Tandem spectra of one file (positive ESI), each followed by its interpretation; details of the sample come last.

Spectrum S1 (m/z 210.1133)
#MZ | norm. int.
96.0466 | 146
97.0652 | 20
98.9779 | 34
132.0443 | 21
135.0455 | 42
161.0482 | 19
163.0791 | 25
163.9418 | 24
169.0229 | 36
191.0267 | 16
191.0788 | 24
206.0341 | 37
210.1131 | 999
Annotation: Best ion formula, uncertain: C11H16NO3+. This scan alone may not settle the call. Retention time: 87 s.

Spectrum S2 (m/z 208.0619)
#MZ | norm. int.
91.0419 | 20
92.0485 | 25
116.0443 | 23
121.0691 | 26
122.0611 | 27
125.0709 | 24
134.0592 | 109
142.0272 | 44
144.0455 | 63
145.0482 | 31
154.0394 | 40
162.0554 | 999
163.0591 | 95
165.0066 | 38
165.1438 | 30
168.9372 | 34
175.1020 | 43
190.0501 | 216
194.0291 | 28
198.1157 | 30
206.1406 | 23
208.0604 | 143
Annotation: C10H10NO4+; most likely C10H9NO4 as [M+H]+. No structure assigned. This scan alone may not settle the call. Estimated probability 0.89. Retention time: 90 s.
Peak formulas, by exact mass: 134.0592 C8H8NO+ (loss of C2H2O3) | 162.0554 C9H8NO2+ (loss of CH2O2) | 190.0501 C10H8NO3+ (loss of H2O) | 208.0604 C10H10NO4+ precursor

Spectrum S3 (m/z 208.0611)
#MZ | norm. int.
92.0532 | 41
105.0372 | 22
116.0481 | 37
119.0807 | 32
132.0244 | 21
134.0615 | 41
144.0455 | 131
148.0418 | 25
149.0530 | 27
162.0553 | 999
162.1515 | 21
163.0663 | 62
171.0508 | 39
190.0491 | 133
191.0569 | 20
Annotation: C10H10NO4+; most likely C10H9NO4 as [M+H]+. No structure assigned. This scan alone may not settle the call. Estimated probability 0.91. Retention time: 93 s.
Peak formulas, by exact mass: 162.0553 C9H8NO2+ (loss of CH2O2) | 190.0491 C10H8NO3+ (loss of H2O)

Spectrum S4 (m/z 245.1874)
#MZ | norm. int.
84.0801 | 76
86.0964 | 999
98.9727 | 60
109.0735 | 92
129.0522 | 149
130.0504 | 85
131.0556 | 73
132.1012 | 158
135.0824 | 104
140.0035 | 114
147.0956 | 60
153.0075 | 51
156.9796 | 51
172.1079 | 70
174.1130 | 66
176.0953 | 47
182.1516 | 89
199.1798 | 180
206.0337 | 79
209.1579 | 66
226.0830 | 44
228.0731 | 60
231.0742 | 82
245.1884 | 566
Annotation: By mass alone: 174.1130 C8H16NO3+, 130.0504 C5H8NO3+, 86.0964 C5H12N+. Formula candidates: C12H25N2O3+ (40% of fragment height). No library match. Retention time: 101 s.

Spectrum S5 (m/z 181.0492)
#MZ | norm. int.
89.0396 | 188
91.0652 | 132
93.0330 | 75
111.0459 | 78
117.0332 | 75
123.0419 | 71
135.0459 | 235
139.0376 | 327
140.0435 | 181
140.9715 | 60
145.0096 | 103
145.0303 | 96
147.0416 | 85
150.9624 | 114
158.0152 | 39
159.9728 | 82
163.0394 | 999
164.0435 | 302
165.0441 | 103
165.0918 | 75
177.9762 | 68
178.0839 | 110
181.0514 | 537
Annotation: Losses from the precursor: H2O to 163.0394, C2H2O to 139.0376. No formula scored well. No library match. Retention time: 107 s.

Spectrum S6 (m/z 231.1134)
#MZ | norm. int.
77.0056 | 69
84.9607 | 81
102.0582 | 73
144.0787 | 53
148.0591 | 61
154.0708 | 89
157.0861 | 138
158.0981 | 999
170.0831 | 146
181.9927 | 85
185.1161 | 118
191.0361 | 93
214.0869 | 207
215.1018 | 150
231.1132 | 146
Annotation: C13H15N2O2+; most likely C13H14N2O2 as [M+H]+. No structure assigned. Some main peaks are unassigned, so the spectrum may be mixed. Retention time: 107 s.

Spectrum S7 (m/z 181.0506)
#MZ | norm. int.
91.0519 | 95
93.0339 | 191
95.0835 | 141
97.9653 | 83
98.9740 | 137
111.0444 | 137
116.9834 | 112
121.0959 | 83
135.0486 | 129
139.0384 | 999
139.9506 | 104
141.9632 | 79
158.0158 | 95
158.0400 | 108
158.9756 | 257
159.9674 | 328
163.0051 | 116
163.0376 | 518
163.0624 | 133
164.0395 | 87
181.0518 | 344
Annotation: Best ion formula, uncertain: C9H9O4+. Retention time: 108 s.

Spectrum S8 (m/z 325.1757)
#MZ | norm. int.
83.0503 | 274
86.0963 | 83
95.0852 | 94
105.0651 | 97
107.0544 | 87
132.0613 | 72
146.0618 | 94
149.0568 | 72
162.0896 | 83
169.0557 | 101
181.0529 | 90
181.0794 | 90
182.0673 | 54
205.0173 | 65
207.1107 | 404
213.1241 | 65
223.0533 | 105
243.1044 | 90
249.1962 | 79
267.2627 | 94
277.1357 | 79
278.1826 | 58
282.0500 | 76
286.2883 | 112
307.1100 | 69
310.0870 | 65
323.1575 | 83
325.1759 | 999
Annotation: By mass alone: 105.0651 C3H9N2O2+, 95.0852 C7H11+, 86.0963 C5H12N+. No formula scored well. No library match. Retention time: 120 s.

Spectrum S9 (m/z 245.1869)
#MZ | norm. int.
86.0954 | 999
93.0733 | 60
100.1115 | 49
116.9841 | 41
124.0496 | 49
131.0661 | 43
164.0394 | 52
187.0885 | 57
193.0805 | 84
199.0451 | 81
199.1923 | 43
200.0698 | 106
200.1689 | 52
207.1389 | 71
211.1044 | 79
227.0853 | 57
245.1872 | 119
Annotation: C12H25N2O3+; most likely C12H24N2O3 as [M+H]+. No structure assigned. Class: Carboxylic acids and derivatives. This scan alone may not settle the call. Estimated probability 0.85. Retention time: 127 s.
Peak formulas, by exact mass: 86.0954 C5H12N+ | 100.1115 C6H14N+ | 245.1872 C12H25N2O3+ precursor
Chance of each structure for C12H24N2O3 [M+H]+: Leucylleucine, CC(C)CC(N)C(=O)NC(CC(C)C)C(=O)O 30% | H-Leu-Ile-OH, CCC(C)C(NC(=O)C(N)CC(C)C)C(=O)O 10% | H-Ile-Leu-OH, CCC(C)C(N)C(=O)NC(CC(C)C)C(=O)O 3% | not listed 57%

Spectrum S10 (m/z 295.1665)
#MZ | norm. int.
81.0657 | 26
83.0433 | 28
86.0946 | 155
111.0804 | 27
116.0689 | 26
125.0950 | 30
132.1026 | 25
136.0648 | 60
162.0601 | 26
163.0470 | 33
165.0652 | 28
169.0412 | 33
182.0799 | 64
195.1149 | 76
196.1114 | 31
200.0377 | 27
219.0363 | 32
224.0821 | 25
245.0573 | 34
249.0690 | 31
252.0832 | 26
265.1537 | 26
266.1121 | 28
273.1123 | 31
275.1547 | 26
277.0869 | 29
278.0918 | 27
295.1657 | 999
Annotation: Best ion formula, uncertain: C15H23N2O4+. This scan alone may not settle the call. Retention time: 128 s.

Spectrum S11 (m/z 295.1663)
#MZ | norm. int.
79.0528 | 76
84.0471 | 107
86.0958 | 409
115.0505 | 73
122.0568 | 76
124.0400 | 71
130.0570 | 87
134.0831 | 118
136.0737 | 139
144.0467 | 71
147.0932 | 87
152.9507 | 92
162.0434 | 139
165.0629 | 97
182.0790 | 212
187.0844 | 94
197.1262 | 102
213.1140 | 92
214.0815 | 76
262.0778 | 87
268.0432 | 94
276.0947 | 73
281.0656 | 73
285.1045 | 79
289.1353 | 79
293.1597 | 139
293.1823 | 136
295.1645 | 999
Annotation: Ion formula C15H23N2O4+; adduct and structure open. This scan alone may not settle the call. Retention time: 129 s.

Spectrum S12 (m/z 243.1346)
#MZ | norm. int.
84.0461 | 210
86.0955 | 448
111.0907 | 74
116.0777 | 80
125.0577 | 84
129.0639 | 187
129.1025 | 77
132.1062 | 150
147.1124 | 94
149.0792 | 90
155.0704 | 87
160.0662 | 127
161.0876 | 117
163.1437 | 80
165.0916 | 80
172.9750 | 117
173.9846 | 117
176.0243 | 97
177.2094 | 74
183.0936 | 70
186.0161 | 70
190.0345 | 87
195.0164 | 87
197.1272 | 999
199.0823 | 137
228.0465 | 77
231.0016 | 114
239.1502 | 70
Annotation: C11H19N2O4+; most likely C11H18N2O4 as [M+H]+. No structure assigned. Class: Carboxylic acids and derivatives. Estimated probability 0.83. Retention time: 131 s.
Peak formulas, by exact mass: 86.0955 C5H12N+ | 111.0907 C6H11N2+ | 129.1025 C6H13N2O+ | 147.1124 C6H15N2O2+ (loss of C5H4O2) | 155.0704 C8H11O3+ (loss of C3H8N2O) | 165.0916 C10H13O2+ (loss of CH6N2O2) | 197.1272 C10H17N2O2+ (loss of CH2O2) | 199.0823 C9H13NO4+•
Chance of each structure for C11H18N2O4 [M+H]+: Pyroglutamylleucine, CC(C)CC(NC(=O)C1CCC(=O)N1)C(=O)O 19% | PyroglutamylIsoleucine, CCC(C)C(NC(=O)C1CCC(=O)N1)C(=O)O 5% | not listed 76%

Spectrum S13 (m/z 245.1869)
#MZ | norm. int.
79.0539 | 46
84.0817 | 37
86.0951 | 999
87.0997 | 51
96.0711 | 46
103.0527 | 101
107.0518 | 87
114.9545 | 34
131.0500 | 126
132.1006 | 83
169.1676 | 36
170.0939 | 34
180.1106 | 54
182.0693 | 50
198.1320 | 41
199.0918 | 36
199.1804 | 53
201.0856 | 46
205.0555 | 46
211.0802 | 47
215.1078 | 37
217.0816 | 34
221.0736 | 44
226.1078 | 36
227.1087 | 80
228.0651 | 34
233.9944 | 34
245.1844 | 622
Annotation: Best ion formula, uncertain: C12H25N2O3+. This scan alone may not settle the call. Retention time: 133 s.

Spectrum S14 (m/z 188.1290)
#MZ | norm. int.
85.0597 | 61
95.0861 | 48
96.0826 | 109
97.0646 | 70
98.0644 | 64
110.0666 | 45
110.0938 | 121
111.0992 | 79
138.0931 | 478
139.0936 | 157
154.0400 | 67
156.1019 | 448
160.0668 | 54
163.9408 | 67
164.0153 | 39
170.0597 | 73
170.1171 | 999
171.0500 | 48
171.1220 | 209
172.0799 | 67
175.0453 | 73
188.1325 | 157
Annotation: C9H18NO3+; most likely C9H17NO3 as [M+H]+. No structure assigned. This scan alone may not settle the call. Estimated probability 0.81. Retention time: 134 s.
Peak formulas, by exact mass: 95.0861 C7H11+ (loss of C2H7NO3) | 97.0646 C6H9O+ (loss of C3H9NO2) | 156.1019 C8H14NO2+ (loss of CH4O) | 170.1171 C9H16NO2+ (loss of H2O)

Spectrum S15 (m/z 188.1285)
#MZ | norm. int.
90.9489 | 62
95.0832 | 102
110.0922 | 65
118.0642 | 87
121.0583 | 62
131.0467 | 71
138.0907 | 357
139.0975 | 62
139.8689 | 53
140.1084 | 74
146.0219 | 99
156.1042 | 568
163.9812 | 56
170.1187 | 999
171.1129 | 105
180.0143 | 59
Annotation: Best ion formula, uncertain: C9H18NO3+. This scan alone may not settle the call. Retention time: 136 s.

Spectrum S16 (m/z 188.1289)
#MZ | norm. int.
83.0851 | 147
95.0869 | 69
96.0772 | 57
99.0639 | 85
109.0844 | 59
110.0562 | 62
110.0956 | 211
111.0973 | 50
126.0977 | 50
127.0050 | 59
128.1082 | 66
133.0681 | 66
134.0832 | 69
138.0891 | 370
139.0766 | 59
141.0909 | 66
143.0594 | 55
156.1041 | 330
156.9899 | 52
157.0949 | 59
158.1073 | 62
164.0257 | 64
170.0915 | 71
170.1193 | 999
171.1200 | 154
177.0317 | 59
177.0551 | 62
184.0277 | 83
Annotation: C9H18NO3+; most likely C9H17NO3 as [M+H]+. No structure assigned. Retention time: 136 s.

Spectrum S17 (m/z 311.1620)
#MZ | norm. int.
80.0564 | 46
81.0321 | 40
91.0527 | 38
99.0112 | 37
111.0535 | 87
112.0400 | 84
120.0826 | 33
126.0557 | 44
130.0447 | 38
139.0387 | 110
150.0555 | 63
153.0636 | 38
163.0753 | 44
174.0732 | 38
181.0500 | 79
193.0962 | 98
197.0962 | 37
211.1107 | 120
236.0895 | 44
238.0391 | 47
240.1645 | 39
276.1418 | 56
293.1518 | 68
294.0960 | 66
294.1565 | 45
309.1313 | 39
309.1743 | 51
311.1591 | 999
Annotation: Losses from the precursor: H2O to 293.1518. By mass alone: 126.0557 C6H8NO2+, 112.0400 C5H6NO2+. No formula scored well. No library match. Retention time: 138 s.

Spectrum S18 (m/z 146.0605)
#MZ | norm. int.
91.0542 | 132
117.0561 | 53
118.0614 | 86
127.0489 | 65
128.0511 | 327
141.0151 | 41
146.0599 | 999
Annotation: Ion formula C9H8NO+; adduct and structure open. This scan alone may not settle the call. Retention time: 138 s.

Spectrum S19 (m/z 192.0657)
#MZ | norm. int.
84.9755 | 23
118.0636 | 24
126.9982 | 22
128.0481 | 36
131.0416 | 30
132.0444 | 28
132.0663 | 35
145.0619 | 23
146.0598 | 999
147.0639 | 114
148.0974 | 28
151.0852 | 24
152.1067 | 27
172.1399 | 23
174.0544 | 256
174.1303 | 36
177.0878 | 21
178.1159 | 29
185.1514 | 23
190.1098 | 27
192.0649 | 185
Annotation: [M+H]+ of C10H9NO3; best candidate, uncertain: (2-oxo-2,3-dihydro-1H-indol-3-yl)acetic acid, O=C(O)CC1C(O)=Nc2ccccc21. This scan alone may not settle the call. Estimated probability 0.57. Retention time: 140 s.
Peak formulas, by exact mass: 146.0598 C9H8NO+ (loss of CH2O2) | 174.0544 C10H8NO2+ (loss of H2O) | 192.0649 C10H10NO3+ precursor
Chance of each structure for C10H9NO3 [M+H]+: (2-oxo-2,3-dihydro-1H-indol-3-yl)acetic acid, O=C(O)CC1C(O)=Nc2ccccc21 57% | 5-hydroxyindole-3-acetic acid, O=C(O)Cc1c[nH]c2ccc(O)cc12 4% | not listed 39%
